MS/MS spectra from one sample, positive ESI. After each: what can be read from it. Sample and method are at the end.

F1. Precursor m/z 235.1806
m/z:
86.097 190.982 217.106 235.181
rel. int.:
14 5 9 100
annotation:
[C5H12N+ (C9H11NO lost)] - - [precursor]
ID: Likely formula C14H22N2O ([M+H]+, ion C14H23N2O+). Class: Benzene and substituted derivatives. Estimated probability 0.84. Eluted at 0.8 min.

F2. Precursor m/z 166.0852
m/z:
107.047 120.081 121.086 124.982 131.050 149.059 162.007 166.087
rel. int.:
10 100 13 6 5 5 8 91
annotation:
- [C8H10N+ phenylalanine immonium] - - [C9H7O+ (H2O + NH3 lost)] [C9H9O2+ (NH3 lost)] - [precursor]
ID: Likely Phenylalanine, NC(Cc1ccccc1)C(=O)O (C9H11NO2, [M+H]+). Class: Carboxylic acids and derivatives. This scan alone may not settle the call. Estimated probability 0.81. Eluted at 0.8 min.
Chance of each structure for C9H11NO2 [M+H]+: Phenylalanine, NC(Cc1ccccc1)C(=O)O (0.81); none of these (0.19)

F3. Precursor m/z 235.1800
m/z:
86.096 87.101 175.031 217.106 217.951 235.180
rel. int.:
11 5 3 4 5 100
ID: Likely formula C14H22N2O ([M+H]+, ion C14H23N2O+). Eluted at 0.8 min.

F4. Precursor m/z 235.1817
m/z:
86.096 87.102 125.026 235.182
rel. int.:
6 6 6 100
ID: Ion formula probably C14H23N2O+. This scan alone may not settle the call. Eluted at 0.8 min.

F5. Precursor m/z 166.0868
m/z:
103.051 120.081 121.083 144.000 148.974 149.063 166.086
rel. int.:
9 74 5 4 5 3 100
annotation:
- [C8H10N+ (CH2O2 lost)] - - - - [precursor]
ID: Ion formula probably C9H12NO2+. This scan alone may not settle the call. Estimated probability 0.74. Eluted at 0.9 min.
Chance of each structure: Cinnamic acid, O=C(O)C=Cc1ccccc1 as [M+NH4]+ (0.26); Phenylalanine, NC(Cc1ccccc1)C(=O)O as [M+H]+ (0.07); none of these (0.67)

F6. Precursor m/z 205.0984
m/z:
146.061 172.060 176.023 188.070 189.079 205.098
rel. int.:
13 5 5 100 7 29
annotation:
[C9H8NO+ (C2H5NO lost)] - - [C11H10NO2+ (NH3 lost)] - [precursor]
ID: Likely Tryptophan, NC(Cc1c[nH]c2ccccc12)C(=O)O (C11H12N2O2, [M+H]+). Class: Indoles and derivatives. Estimated probability 0.75. Eluted at 1.7 min.
Chance of each structure for C11H12N2O2 [M+H]+: Tryptophan, NC(Cc1c[nH]c2ccccc12)C(=O)O (0.75); 2-(1H-indol-3-ylmethylamino)acetic acid, O=C(O)CNCc1c[nH]c2ccccc12 (0.05); none of these (0.20)

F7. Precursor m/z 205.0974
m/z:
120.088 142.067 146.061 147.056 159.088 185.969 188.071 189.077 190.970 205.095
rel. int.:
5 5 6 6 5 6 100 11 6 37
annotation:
- - [C9H8NO+ (C2H5NO lost)] [C8H7N2O+ (C3H6O lost)] - - [C11H10NO2+ (NH3 lost)] - - [precursor]
ID: Likely Tryptophan, NC(Cc1c[nH]c2ccccc12)C(=O)O (C11H12N2O2, [M+H]+). Class: Indoles and derivatives. Estimated probability 0.77. Eluted at 1.8 min.
Chance of each structure for C11H12N2O2 [M+H]+: Tryptophan, NC(Cc1c[nH]c2ccccc12)C(=O)O (0.77); none of these (0.23)

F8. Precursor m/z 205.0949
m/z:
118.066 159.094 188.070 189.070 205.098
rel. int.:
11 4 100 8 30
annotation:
[C8H8N+ (C3H5NO2 lost)] - [C11H10NO2+ (NH3 lost)] - [precursor]
ID: Likely formula C11H12N2O2 ([M+H]+, ion C11H13N2O2+). Estimated probability 0.81. Eluted at 1.8 min.
Chance of each structure for C11H12N2O2 [M+H]+: 2-(1H-indol-3-ylmethylamino)acetic acid, O=C(O)CNCc1c[nH]c2ccccc12 (0.13); Tryptophan, NC(Cc1c[nH]c2ccccc12)C(=O)O (0.05); none of these (0.82)

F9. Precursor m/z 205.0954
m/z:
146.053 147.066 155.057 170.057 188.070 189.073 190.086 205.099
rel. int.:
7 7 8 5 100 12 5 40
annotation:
- - - - [C11H10NO2+ (NH3 lost)] - - [precursor]
ID: Likely formula C11H12N2O2 ([M+H]+, ion C11H13N2O2+). This scan alone may not settle the call. Estimated probability 0.76. Eluted at 1.8 min.
Chance of each structure for C11H12N2O2 [M+H]+: 2-(1H-indol-3-ylmethylamino)acetic acid, O=C(O)CNCc1c[nH]c2ccccc12 (0.11); Tryptophan, NC(Cc1c[nH]c2ccccc12)C(=O)O (0.04); none of these (0.85)

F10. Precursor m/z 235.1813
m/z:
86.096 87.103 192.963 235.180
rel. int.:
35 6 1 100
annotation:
[C5H12N+ (C9H11NO lost)] - - [precursor]
ID: Ion formula probably C14H23N2O+. Estimated probability 0.64. Eluted at 2.4 min.

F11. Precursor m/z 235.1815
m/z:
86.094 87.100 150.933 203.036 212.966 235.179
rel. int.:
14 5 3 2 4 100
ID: Ion formula probably C14H23N2O+. This scan alone may not settle the call. Eluted at 2.5 min.

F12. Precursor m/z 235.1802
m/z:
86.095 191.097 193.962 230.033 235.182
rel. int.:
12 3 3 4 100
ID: Composition C14H23N2O+; not identified further. This scan alone may not settle the call. Eluted at 2.8 min.

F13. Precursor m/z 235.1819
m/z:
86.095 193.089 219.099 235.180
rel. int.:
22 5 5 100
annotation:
[C5H12N+ (C9H11NO lost)] - - [precursor]
ID: Ion formula probably C14H23N2O+. This scan alone may not settle the call. Estimated probability 0.65. Eluted at 3.1 min.

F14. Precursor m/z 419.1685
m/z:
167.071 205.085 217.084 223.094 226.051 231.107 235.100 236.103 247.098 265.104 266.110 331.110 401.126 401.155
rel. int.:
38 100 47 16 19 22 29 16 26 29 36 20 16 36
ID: Tentatively syringaresinol, COc1cc(C2OCC3C(c4cc(OC)c(O)c(OC)c4)OCC23)cc(OC)c1O (C22H26O8, [M+H]+). Eluted at 3.2 min.

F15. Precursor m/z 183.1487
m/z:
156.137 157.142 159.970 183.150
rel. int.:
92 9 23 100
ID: Composition C10H19N2O+; not identified further. This scan alone may not settle the call. Eluted at 3.4 min.

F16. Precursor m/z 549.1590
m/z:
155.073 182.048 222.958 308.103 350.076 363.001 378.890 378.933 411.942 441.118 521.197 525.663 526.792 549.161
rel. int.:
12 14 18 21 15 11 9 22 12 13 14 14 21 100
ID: Ion formula probably C24H30NaO13+. This scan alone may not settle the call. Eluted at 3.4 min.

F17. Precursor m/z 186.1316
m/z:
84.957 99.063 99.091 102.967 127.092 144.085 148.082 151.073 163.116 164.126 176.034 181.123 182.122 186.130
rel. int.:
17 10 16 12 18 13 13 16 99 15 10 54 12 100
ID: Mass differences fit C3H6 to 144.085. Formula: undetermined. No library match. Eluted at 3.7 min.

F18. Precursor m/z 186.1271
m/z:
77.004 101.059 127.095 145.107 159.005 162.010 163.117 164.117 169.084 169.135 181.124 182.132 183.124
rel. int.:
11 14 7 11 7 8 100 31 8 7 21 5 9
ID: Formula: undetermined. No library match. Eluted at 3.8 min.

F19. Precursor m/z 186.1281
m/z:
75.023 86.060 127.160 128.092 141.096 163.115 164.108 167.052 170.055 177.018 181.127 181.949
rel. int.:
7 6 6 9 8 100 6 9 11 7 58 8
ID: Formula: undetermined. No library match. Eluted at 3.8 min.

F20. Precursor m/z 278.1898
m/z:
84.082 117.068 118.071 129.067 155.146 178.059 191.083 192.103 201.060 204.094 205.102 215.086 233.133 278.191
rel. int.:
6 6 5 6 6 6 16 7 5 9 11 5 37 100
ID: Composition C20H24N+; not identified further. Eluted at 4.2 min.

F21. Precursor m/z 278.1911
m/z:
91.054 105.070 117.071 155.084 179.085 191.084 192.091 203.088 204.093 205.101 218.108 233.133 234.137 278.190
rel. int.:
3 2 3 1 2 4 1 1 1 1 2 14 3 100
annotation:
[C7H7+ (C13H17N lost)] [C8H9+ (C12H15N lost)] [C9H9+ (C11H15N lost)] - [C14H11+ (C6H13N lost)] [C15H11+ (C5H13N lost)] - - - [C16H13+ (C4H11N lost)] [C17H14+•] [C18H17+ (C2H7N lost)] - [precursor]
ID: Ion formula probably C20H24N+. This scan alone may not settle the call. Estimated probability 0.84. Eluted at 4.2 min.

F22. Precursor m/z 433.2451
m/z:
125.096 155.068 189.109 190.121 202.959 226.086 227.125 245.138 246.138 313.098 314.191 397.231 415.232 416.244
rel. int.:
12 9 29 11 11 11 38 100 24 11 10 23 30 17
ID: Ion formula probably C21H37O9+. This scan alone may not settle the call. Eluted at 4.4 min.

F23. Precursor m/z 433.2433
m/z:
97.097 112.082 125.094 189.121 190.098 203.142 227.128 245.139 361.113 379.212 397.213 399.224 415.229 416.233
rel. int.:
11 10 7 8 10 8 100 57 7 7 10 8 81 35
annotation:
- - - - - [C14H19O+] [C12H19O4+] [C12H21O5+ (C9H16O4 lost)] - [C21H31O6+ (3 H2O lost)] - - - -
ID: Ion formula probably C21H37O9+. Eluted at 4.5 min.

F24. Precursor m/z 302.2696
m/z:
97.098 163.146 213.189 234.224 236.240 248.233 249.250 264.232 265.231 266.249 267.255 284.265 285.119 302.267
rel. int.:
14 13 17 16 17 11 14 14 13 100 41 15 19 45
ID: Ion formula probably C17H36NO3+. Eluted at 4.6 min.

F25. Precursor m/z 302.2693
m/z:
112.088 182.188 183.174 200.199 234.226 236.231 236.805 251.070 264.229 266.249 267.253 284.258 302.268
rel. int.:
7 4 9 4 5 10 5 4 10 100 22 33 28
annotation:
- - [C12H23O+ (C5H13NO2 lost)] [C12H26NO+ (C5H10O2 lost)] - - - - - [C17H32NO+ (2 H2O lost)] - [C17H34NO2+ (H2O lost)] [precursor]
ID: Likely formula C17H35NO3 ([M+H]+, ion C17H36NO3+). This scan alone may not settle the call. Estimated probability 0.72. Eluted at 4.6 min.
Chance of each structure for C17H35NO3 [M+H]+: 2-dodecyl-5-(hydroxymethyl)pyrrolidine-3,4-diol, CCCCCCCCCCCCC1NC(CO)C(O)C1O (0.06); 2-(hydroxymethyl)-6-undecylpiperidine-3,4-diol, CCCCCCCCCCCC1CC(O)C(O)C(CO)N1 (0.04); none of these (0.90)

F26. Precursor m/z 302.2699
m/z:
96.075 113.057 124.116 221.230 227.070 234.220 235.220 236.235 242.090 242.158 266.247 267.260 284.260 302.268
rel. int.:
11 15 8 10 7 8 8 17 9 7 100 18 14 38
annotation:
- - - - - [C16H28N+ (CH8O3 lost)] - - - - [C17H32NO+ (2 H2O lost)] - [C17H34NO2+ (H2O lost)] [precursor]
ID: Likely formula C17H35NO3 ([M+H]+, ion C17H36NO3+). Estimated probability 0.72. Eluted at 4.7 min.
Chance of each structure for C17H35NO3 [M+H]+: 2-dodecyl-5-(hydroxymethyl)pyrrolidine-3,4-diol, CCCCCCCCCCCCC1NC(CO)C(O)C1O (0.17); 2-(hydroxymethyl)-6-undecylpiperidine-3,4-diol, CCCCCCCCCCCC1CC(O)C(O)C(CO)N1 (0.11); 2-dodecylpiperidine-3,4,5-triol, CCCCCCCCCCCCC1NCC(O)C(O)C1O (0.05); 5-dodecoxypiperidine-3,4-diol, CCCCCCCCCCCCOC1CNCC(O)C1O (0.04); none of these (0.63)

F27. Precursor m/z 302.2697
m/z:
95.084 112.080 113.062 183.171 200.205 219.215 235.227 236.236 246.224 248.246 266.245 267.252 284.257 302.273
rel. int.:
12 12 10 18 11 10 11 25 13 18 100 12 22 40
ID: Composition C17H36NO3+; not identified further. This scan alone may not settle the call. Eluted at 4.7 min.

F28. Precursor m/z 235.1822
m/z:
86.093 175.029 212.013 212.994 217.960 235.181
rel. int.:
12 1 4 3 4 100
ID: Composition C14H23N2O+; not identified further. This scan alone may not settle the call. Eluted at 4.7 min.

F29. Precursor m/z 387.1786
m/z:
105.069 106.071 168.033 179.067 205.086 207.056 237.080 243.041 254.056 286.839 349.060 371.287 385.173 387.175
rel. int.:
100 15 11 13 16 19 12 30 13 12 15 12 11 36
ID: Composition C22H27O6+; not identified further. This scan alone may not settle the call. Eluted at 4.8 min.

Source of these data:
Source: Homo sapiens
MS platform: maXis
Preparation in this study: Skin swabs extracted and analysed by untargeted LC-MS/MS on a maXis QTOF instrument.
Clinical group: healthy
Material: skin swab
Data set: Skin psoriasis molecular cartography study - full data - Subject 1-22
